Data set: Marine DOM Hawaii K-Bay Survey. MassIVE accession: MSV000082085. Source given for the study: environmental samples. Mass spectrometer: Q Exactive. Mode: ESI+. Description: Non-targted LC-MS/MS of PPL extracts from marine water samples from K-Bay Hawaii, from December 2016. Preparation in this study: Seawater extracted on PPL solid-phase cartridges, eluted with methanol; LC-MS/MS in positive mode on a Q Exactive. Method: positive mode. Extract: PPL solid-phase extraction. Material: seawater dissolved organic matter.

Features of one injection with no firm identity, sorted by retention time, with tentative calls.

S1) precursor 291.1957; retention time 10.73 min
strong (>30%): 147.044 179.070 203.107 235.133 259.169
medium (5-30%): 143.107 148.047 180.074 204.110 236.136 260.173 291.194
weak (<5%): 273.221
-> No formula scored well. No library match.

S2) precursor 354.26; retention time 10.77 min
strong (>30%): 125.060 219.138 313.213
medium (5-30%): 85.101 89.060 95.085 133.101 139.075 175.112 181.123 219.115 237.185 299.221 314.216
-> Low-mass fragments fit 133.101 C10H13+, 95.085 C7H11+, 89.060 C4H9O2+, 85.101 C6H13+. No formula scored well. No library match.

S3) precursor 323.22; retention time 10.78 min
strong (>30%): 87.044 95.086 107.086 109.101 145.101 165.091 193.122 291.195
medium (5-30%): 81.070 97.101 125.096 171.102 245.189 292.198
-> Low-mass fragments fit 145.101 C11H13+, 109.101 C8H13+, 107.086 C8H11+, 97.101 C7H13+, 95.086 C7H11+, 87.044 C4H7O2+, 81.070 C6H9+. No formula scored well. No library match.

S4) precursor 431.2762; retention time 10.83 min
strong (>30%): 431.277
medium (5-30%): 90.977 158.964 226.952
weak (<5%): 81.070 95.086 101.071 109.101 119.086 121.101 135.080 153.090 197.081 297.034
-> Low-mass fragments fit 121.101 C9H13+, 119.086 C9H11+, 109.101 C8H13+, 101.071 C4H9N2O+, 95.086 C7H11+, 81.070 C6H9+. No formula scored well. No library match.

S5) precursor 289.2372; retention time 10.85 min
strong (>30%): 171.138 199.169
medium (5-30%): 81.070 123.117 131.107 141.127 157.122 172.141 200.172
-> Low-mass fragments fit 81.070 C6H9+. No formula scored well. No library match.

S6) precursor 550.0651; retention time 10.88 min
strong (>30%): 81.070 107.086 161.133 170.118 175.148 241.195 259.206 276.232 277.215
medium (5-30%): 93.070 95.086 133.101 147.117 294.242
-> Low-mass fragments fit 161.133 C12H17+, 147.117 C11H15+, 133.101 C10H13+, 107.086 C8H11+, 95.086 C7H11+, 93.070 C7H9+, 81.070 C6H9+. No formula scored well. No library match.

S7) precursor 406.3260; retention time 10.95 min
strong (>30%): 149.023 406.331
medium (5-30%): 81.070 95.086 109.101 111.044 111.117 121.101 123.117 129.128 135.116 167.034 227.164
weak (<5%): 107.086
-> Low-mass fragments fit 123.117 C9H15+, 121.101 C9H13+, 111.117 C8H15+, 109.101 C8H13+, 95.086 C7H11+, 81.070 C6H9+. No formula scored well. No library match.

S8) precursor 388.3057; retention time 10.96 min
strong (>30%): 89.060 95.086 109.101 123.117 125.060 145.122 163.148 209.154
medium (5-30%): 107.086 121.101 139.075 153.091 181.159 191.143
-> Low-mass fragments fit 163.148 C12H19+, 123.117 C9H15+, 121.101 C9H13+, 109.101 C8H13+, 107.086 C8H11+, 95.086 C7H11+, 89.060 C4H9O2+. No formula scored well. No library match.

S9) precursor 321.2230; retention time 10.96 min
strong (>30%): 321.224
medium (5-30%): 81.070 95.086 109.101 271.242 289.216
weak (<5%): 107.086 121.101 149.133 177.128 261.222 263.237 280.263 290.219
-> Low-mass fragments fit 149.133 C11H17+, 121.101 C9H13+, 109.101 C8H13+, 107.086 C8H11+, 95.086 C7H11+, 81.070 C6H9+. No formula scored well. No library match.

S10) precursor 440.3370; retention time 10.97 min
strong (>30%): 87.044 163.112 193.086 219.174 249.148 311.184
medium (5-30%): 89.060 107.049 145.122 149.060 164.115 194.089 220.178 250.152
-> Low-mass fragments fit 89.060 C4H9O2+, 87.044 C4H7O2+. No formula scored well. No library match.

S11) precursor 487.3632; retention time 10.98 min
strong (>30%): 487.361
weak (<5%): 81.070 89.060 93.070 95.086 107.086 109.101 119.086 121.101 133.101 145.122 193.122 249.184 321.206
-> Low-mass fragments fit 133.101 C10H13+, 121.101 C9H13+, 119.086 C9H11+, 109.101 C8H13+, 107.086 C8H11+, 95.086 C7H11+, 93.070 C7H9+, 89.060 C4H9O2+, 81.070 C6H9+. No formula scored well. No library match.

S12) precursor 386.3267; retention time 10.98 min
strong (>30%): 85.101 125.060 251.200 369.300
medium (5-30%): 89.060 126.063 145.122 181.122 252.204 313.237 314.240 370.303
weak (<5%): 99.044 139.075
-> Low-mass fragments fit 89.060 C4H9O2+, 85.101 C6H13+. No formula scored well. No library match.

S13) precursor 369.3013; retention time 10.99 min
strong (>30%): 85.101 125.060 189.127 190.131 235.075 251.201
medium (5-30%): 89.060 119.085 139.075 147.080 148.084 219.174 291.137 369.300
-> Low-mass fragments fit 119.085 C9H11+, 89.060 C4H9O2+, 85.101 C6H13+. No formula scored well. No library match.

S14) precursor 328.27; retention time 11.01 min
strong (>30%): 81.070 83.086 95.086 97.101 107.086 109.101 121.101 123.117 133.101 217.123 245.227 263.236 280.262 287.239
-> Low-mass fragments fit 133.101 C10H13+, 123.117 C9H15+, 121.101 C9H13+, 109.101 C8H13+, 107.086 C8H11+, 97.101 C7H13+, 95.086 C7H11+, 83.086 C6H11+, 81.070 C6H9+. No formula scored well. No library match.

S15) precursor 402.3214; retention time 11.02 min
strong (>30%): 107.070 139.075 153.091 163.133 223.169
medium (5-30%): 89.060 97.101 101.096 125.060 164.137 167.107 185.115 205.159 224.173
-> Low-mass fragments fit 163.133 C8H19O3+, 107.070 C4H11O3+, 97.101 C7H13+, 89.060 C4H9O2+. No formula scored well. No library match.

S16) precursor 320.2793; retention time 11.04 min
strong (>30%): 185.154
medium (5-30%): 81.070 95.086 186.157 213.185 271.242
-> Low-mass fragments fit 95.086 C7H11+, 81.070 C6H9+. No formula scored well. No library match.

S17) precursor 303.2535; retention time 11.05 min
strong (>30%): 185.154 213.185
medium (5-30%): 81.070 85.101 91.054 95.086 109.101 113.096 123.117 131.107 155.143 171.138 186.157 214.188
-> Low-mass fragments fit 95.086 C7H11+, 91.054 C7H7+, 85.101 C6H13+, 81.070 C6H9+. No formula scored well. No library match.

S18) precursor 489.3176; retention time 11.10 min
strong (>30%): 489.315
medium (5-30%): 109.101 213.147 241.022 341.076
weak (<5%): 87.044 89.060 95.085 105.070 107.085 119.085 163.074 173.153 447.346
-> Low-mass fragments fit 119.085 C9H11+, 109.101 C8H13+, 107.085 C8H11+, 105.070 C8H9+, 95.085 C7H11+, 89.060 C4H9O2+, 87.044 C4H7O2+. No formula scored well. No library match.

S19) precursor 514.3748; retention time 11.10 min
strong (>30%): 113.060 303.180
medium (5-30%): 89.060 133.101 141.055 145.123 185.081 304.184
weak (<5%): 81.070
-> Low-mass fragments fit 133.101 C10H13+, 89.060 C4H9O2+. No formula scored well. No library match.

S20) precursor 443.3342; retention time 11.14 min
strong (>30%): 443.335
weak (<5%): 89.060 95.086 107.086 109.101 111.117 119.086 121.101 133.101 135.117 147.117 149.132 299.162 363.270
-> Low-mass fragments fit 149.132 C11H17+, 147.117 C11H15+, 135.117 C10H15+, 133.101 C10H13+, 121.101 C9H13+, 119.086 C9H11+, 111.117 C8H15+, 109.101 C8H13+, 107.086 C8H11+, 95.086 C7H11+, 89.060 C4H9O2+. No formula scored well. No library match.

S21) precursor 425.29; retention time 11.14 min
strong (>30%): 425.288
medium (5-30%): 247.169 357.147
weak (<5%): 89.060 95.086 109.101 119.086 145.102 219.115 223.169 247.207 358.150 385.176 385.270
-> Low-mass fragments fit 145.102 C11H13+, 119.086 C9H11+, 109.101 C8H13+, 95.086 C7H11+, 89.060 C4H9O2+. No formula scored well. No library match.

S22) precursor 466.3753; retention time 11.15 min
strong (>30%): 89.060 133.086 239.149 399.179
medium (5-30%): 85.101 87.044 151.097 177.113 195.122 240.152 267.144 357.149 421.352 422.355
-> Low-mass fragments fit 89.060 C4H9O2+, 87.044 C4H7O2+, 85.101 C6H13+. No formula scored well. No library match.

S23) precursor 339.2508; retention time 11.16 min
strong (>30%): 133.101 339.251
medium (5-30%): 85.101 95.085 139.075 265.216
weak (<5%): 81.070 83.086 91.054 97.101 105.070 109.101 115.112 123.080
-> Low-mass fragments fit 133.101 C10H13+, 109.101 C8H13+, 105.070 C8H9+, 97.101 C7H13+, 95.085 C7H11+, 91.054 C7H7+, 85.101 C6H13+, 83.086 C6H11+, 81.070 C6H9+. No formula scored well. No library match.

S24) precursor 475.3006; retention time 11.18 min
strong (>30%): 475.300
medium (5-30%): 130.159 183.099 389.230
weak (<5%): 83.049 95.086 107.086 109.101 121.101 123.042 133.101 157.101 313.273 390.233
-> Low-mass fragments fit 157.101 C12H13+, 133.101 C10H13+, 130.159 C8H20N+, 121.101 C9H13+, 109.101 C8H13+, 107.086 C8H11+, 95.086 C7H11+. No formula scored well. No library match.

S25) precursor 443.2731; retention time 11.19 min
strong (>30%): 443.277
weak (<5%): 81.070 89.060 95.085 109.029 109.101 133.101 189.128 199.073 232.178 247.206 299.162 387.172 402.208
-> Low-mass fragments fit 133.101 C10H13+, 109.101 C8H13+, 95.085 C7H11+, 89.060 C4H9O2+, 81.070 C6H9+. No formula scored well. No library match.

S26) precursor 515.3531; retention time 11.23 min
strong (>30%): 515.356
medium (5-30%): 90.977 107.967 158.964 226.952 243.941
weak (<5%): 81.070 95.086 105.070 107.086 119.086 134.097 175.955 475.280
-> Low-mass fragments fit 134.097 C9H12N+, 119.086 C9H11+, 107.086 C8H11+, 105.070 C8H9+, 95.086 C7H11+, 81.070 C6H9+. No formula scored well. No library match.

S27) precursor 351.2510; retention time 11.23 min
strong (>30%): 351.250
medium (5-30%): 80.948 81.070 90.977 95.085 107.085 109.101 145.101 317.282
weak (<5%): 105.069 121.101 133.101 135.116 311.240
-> Low-mass fragments fit 145.101 C11H13+, 133.101 C10H13+, 121.101 C9H13+, 109.101 C8H13+, 107.085 C8H11+, 95.085 C7H11+, 81.070 C6H9+. No formula scored well. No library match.

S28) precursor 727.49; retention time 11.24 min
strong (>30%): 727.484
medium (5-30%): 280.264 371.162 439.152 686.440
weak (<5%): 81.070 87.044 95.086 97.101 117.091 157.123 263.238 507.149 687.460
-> Low-mass fragments fit 157.123 C9H17O2+, 97.101 C7H13+, 95.086 C7H11+, 87.044 C4H7O2+, 81.070 C6H9+. No formula scored well. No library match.

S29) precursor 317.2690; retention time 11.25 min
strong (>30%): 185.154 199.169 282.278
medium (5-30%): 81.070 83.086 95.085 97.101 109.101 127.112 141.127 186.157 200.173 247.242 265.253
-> Low-mass fragments fit 109.101 C8H13+, 97.101 C7H13+, 95.085 C7H11+, 83.086 C6H11+, 81.070 C6H9+. No formula scored well. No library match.
